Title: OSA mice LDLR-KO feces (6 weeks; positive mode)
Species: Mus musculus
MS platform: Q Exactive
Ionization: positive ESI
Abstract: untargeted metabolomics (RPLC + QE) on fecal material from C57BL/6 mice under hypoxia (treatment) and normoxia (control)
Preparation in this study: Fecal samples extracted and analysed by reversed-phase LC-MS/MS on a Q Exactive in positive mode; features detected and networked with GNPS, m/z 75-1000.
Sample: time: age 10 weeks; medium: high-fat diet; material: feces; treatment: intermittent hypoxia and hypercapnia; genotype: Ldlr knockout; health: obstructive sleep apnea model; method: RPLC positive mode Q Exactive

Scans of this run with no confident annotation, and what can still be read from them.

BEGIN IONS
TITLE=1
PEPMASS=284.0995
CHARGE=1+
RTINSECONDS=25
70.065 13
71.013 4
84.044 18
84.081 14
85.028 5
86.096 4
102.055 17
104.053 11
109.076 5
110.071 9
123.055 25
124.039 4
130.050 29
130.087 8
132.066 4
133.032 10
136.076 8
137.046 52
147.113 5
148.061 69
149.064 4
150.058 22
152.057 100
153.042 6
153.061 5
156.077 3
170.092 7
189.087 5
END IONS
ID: Main product ions: 137.046 C5H5N4O+, 130.050 C5H8NO3+, 123.055 C6H7N2O+. Ion formula probably C10H14N5O5+. (p = 0.54)

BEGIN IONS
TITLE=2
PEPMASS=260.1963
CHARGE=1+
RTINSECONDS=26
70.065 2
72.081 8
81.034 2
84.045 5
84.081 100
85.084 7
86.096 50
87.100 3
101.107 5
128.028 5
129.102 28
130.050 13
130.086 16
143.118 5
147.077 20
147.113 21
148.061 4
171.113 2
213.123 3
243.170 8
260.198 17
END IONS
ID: Assigned ions: 147.113 C6H15N2O2+, 147.077 C5H11N2O3+, 130.086 C6H12NO2+, 129.102 C6H13N2O+, 86.096 C5H12N+, 84.081 C5H10N+. Likely H-Lys-Leu-OH, CC(C)CC(NC(=O)C(N)CCCCN)C(=O)O or a close isomer (C12H25N3O3, [M+H]+). (p = 0.74).
Candidates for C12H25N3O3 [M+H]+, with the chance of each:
- Lysyl-Isoleucine, CCC(C)C(NC(=O)C(N)CCCCN)C(=O)O: 0.09
- isoleucyl-lysine, CCC(C)C(N)C(=O)NC(CCCCN)C(=O)O: 0.05
- H-Lys-Leu-OH, CC(C)CC(NC(=O)C(N)CCCCN)C(=O)O: 0.05
- 6-amino-2-(2-aminohexanoylamino)hexanoic acid, CCCCC(N)C(=O)NC(CCCCN)C(=O)O: 0.03
- other: 0.78

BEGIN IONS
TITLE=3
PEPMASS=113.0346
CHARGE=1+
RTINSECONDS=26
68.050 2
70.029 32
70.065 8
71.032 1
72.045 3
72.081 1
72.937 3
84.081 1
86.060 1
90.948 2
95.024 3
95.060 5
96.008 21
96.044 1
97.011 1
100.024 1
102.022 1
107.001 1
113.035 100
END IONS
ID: [M+H]+ of C4H4N2O2; best candidate, uncertain: Uracil, O=c1cc[nH]c(=O)[nH]1. (p = 0.58).
Candidates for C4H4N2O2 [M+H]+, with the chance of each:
- Uracil, O=c1cc[nH]c(=O)[nH]1: 0.58
- other: 0.42

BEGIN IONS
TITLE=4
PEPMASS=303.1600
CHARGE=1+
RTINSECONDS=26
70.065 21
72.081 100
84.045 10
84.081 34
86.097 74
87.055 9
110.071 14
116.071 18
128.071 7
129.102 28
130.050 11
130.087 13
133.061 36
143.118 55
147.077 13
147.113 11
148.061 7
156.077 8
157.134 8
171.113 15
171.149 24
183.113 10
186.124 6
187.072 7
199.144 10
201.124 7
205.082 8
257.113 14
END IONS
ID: Fragments with one fitting formula: 86.097 C5H12N+, 84.081 C5H10N+, 72.081 C4H10N+. Commonly read as 86.097 (leucine or isoleucine immonium), 84.081 (lysine or pipecolate immonium), though other structures fit.

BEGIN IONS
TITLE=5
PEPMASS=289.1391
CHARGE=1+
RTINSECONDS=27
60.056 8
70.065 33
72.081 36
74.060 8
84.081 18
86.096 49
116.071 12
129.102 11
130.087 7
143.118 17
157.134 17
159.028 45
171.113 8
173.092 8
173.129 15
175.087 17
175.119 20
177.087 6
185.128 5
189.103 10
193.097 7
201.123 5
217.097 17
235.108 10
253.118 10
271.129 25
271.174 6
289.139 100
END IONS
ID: Main product ions: 159.028 C6H7O5+, 86.096 C5H12N+, 72.081 C4H10N+, 70.065 C4H8N+. C12H21N2O6+; most likely C12H20N2O6 as [M+H]+. No structure assigned. (p = 0.77)

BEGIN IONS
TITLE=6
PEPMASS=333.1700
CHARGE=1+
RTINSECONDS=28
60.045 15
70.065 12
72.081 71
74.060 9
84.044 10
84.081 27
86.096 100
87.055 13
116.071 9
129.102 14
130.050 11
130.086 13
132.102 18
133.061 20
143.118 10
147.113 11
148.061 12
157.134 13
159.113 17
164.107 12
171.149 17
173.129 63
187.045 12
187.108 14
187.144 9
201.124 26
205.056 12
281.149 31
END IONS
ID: Fragments with one fitting formula: 86.096 C5H12N+, 84.081 C5H10N+, 72.081 C4H10N+. Commonly read as 86.096 (leucine or isoleucine immonium), 84.081 (lysine or pipecolate immonium), though other structures fit.

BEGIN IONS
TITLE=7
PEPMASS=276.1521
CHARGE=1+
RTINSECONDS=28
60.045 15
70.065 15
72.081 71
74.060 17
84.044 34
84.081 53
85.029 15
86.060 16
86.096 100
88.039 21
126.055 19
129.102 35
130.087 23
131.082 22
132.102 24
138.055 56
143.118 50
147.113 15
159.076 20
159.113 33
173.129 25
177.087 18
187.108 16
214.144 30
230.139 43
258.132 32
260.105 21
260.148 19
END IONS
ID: Fragments with one fitting formula: 86.096 C5H12N+, 84.081 C5H10N+, 72.081 C4H10N+. Commonly read as 86.096 (leucine or isoleucine immonium), 84.081 (lysine or pipecolate immonium), though other structures fit.

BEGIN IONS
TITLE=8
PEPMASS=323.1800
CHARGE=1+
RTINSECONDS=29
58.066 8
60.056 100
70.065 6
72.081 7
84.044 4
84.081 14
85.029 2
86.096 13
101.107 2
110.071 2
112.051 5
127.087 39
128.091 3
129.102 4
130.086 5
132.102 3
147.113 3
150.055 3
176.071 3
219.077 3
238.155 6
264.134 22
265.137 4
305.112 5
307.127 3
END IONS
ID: Candidate ion formulas, none certain: C13H27N2O7+ 0.11. Fragments with one fitting formula: 86.096 C5H12N+, 84.081 C5H10N+, 58.066 C3H8N+.
